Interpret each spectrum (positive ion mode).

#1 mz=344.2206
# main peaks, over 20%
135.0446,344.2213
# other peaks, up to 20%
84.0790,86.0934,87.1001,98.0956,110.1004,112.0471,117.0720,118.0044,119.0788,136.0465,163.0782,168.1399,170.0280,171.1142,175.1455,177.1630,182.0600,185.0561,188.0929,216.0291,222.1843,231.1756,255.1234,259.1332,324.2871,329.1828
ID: [M+H]+ of C21H29NO3; a weak lead is Piperolein B, O=C(CCCCCCC=Cc1ccc2c(c1)OCO2)N1CCCCC1 or something close to it. Elutes at 306 s.

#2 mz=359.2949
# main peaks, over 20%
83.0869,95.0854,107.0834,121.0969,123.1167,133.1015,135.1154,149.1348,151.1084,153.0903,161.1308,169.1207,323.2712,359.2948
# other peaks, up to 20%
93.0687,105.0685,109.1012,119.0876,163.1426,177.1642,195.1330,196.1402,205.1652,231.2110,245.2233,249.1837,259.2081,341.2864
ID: The ion is C24H39O2+. This scan alone may not settle the call. Elutes at 310 s.

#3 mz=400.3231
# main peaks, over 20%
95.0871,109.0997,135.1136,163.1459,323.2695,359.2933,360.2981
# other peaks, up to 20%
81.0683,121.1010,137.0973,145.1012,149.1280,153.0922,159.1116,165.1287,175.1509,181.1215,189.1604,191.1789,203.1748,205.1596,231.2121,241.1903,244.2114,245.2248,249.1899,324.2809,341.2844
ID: Ion formula probably C26H42NO2+. This scan alone may not settle the call. Elutes at 310 s.

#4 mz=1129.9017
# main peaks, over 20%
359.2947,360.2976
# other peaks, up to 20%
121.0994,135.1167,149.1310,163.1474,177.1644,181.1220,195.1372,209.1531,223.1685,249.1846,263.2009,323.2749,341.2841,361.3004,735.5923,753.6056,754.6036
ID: Low-mass fragments fit 163.1474 C12H19+, 135.1167 C10H15+. Elutes at 311 s.

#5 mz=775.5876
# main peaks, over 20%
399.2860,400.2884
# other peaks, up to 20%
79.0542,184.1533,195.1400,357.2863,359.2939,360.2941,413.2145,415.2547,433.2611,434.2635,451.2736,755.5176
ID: The ion is C48H80NaO6+. This scan alone may not settle the call. Estimated probability 0.94. Elutes at 312 s.
Assigned peaks: 399.2860: C24H40NaO3+

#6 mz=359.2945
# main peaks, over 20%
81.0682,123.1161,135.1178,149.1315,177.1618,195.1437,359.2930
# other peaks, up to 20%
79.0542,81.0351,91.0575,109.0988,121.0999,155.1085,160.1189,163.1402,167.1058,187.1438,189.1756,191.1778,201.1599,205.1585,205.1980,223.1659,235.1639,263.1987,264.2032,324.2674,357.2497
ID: The ion is C24H39O2+. This scan alone may not settle the call. Elutes at 314 s.

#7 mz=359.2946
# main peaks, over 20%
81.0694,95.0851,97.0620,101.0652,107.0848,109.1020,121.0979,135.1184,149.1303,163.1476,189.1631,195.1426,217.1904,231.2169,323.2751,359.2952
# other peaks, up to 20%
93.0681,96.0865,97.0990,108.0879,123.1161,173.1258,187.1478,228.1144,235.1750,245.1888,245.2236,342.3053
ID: The ion is C24H39O2+. Some main peaks are unassigned, so the spectrum may be mixed. Elutes at 314 s.

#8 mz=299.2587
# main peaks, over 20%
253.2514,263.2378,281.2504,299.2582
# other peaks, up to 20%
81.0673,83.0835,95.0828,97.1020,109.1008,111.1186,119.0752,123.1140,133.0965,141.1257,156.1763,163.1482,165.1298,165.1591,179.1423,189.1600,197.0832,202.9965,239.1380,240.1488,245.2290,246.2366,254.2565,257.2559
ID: The ion is C18H35O3+. Elutes at 337 s.

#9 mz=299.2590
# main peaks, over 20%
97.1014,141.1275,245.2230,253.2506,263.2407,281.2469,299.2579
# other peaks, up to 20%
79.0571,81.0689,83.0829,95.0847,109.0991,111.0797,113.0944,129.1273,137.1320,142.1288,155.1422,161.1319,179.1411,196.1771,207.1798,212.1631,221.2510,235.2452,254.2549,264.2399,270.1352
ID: Likely formula C18H34O3 ([M+H]+, ion C18H35O3+). Estimated probability 0.83. Elutes at 338 s.
Candidates for C18H34O3 [M+H]+, with the chance of each: 25% 10-Oxooctadecanoic acid, CCCCCCCCC(=O)CCCCCCCCC(=O)O; 5% FA 18:1+1O, CCCCCCCCC1OC1CCCCCCCC(=O)O; 70% not listed
Assigned peaks: 299.2579: C18H35O3+ precursor; 281.2469: C18H33O2+ (H2O lost); 253.2506: C17H33O+ (CH2O2 lost); 161.1319: C12H17+ (C6H18O3 lost); 155.1422: C10H19O+ (C8H16O2 lost); 141.1275: C9H17O+ (C9H18O2 lost); 137.1320: C10H17+ (C8H18O3 lost); 129.1273: C8H17O+ (C10H18O2 lost); 111.0797: C7H11O+ (C11H24O2 lost); 97.1014: C7H13+; 95.0847: C7H11+; 81.0689: C6H9+

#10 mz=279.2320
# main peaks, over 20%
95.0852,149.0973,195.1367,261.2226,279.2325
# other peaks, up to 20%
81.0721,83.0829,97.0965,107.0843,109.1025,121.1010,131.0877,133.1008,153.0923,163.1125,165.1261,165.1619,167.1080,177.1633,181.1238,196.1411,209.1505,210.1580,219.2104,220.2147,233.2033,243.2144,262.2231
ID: The ion is C18H31O2+. This scan alone may not settle the call. Elutes at 365 s.

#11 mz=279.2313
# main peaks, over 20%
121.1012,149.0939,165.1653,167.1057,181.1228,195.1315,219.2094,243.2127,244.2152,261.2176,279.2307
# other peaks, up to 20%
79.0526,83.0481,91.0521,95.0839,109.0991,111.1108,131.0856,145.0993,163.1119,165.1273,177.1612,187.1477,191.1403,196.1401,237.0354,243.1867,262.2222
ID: The ion is C18H31O2+. Elutes at 366 s.

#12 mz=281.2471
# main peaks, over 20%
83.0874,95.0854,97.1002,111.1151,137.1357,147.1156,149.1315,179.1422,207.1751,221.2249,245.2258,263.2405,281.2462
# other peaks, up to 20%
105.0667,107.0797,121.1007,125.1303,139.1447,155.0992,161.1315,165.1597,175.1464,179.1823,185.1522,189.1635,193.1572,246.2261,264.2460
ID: The ion is C18H33O2+. Elutes at 386 s.

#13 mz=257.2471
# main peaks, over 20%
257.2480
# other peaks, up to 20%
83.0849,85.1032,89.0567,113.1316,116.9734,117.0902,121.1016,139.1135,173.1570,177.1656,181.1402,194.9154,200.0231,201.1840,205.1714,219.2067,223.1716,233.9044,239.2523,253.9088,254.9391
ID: Likely formula C16H32O2 ([M+H]+, ion C16H33O2+). Elutes at 409 s.

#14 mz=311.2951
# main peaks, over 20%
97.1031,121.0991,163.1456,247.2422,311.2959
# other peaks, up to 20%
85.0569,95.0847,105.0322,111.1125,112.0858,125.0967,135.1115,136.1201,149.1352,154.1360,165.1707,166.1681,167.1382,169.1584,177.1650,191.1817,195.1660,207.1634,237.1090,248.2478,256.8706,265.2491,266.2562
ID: Likely formula C20H38O2 ([M+H]+, ion C20H39O2+). Some main peaks are unassigned, so the spectrum may be mixed. Elutes at 411 s.

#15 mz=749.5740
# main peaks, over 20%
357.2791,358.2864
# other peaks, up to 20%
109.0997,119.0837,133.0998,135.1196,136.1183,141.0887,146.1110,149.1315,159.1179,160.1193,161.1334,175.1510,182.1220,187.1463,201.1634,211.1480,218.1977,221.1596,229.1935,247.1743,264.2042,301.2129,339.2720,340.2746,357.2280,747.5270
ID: Ion formula probably C48H77O6+. Estimated probability 0.71. Elutes at 426 s.
Assigned peaks: 358.2864: C24H38O2+•; 357.2791: C24H37O2+; 357.2280: C19H33O6+; 229.1935: C17H25+; 211.1480: C16H19+; 201.1634: C15H21+; 161.1334: C12H17+; 149.1315: C11H17+

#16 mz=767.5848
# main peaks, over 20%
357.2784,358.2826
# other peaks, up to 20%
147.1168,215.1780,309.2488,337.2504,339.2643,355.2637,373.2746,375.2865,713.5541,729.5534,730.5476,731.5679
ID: [M+H]+ of C48H78O7; a weak lead is CC(CCC(=O)OC1CCC2(C)C(CCC3C2CC(O)C2(C)C(C(C)CCC(=O)O)CCC32)C1)C1CCC2C3CCC4CC(O)CCC4(C)C3CC(O)C12C or something close to it. Likely class: Steroids and steroid derivatives. Estimated probability 0.52. Elutes at 427 s.
Candidates for C48H78O7 [M+H]+, with the chance of each: 12% CC(CCC(=O)OC1CCC2(C)C(C1)CC(O)C1C2CCC2(C)C(C(C)CCC(=O)O)CCC12)C1CCC2C3C(O)CC4CC(O)CCC4(C)C3CCC12C; 8% CC(CCC(=O)OC1CCC2(C)C(CCC3C2CC(O)C2(C)C(C(C)CCC(=O)O)CCC32)C1)C1CCC2C3CCC4CC(O)CCC4(C)C3CC(O)C12C; 3% CC(CCC(=O)O)C1CCC2C3C(O)CC4CC(OC(=O)CCC(C)C5CCC6C7CCC8CC(O)CCC8(C)C7CC(O)C56C)CCC4(C)C3CCC12C; 3% CC(CCC(=O)OC1CCC2(C)C(C1)CC(O)C1C2CCC2(C)C(C(C)CCC(=O)O)CCC12)C1CCC2C3CC(O)C4CC(O)CCC4(C)C3CCC12C; 3% CC(CCC(=O)OC1CC2CC(O)CCC2(C)C2CCC3(C)C(C(C)CCC(=O)O)CCC3C12)C1CCC2C3C(O)CC4CC(O)CCC4(C)C3CCC12C; 71% not listed
Assigned peaks: 713.5541: C48H73O4+ (3 H2O lost); 375.2865: C24H39O3+; 373.2746: C24H37O3+; 357.2784: C24H37O2+; 355.2637: C24H35O2+; 215.1780: C16H23+

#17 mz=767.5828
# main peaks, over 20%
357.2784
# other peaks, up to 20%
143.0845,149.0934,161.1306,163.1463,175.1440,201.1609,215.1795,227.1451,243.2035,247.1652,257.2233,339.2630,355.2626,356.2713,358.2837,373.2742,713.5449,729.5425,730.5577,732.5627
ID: Likely formula C48H78O7 ([M+H]+, ion C48H79O7+). Estimated probability 0.73. Elutes at 427 s.
Candidates for C48H78O7 [M+H]+, with the chance of each: 11% CC(CCC(=O)OC1CCC2(C)C(CCC3C2CC(O)C2(C)C(C(C)CCC(=O)O)CCC32)C1)C1CCC2C3CCC4CC(O)CCC4(C)C3CC(O)C12C; 5% CC(CCC(=O)OC1CCC2(C)C(C1)CC(O)C1C2CCC2(C)C(C(C)CCC(=O)O)CCC12)C1CCC2C3C(O)CC4CC(O)CCC4(C)C3CCC12C; 84% not listed
Assigned peaks: 713.5449: C48H73O4+ (3 H2O lost); 373.2742: C24H37O3+; 357.2784: C24H37O2+; 355.2626: C24H35O2+; 215.1795: C16H23+

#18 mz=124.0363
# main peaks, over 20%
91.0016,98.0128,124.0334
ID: Ion formula probably C4H7NNaO2+. This scan alone may not settle the call. Elutes at 430 s.

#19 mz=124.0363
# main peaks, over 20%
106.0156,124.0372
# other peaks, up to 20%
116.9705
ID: Ion formula probably C4H7NNaO2+. This scan alone may not settle the call. Elutes at 444 s.
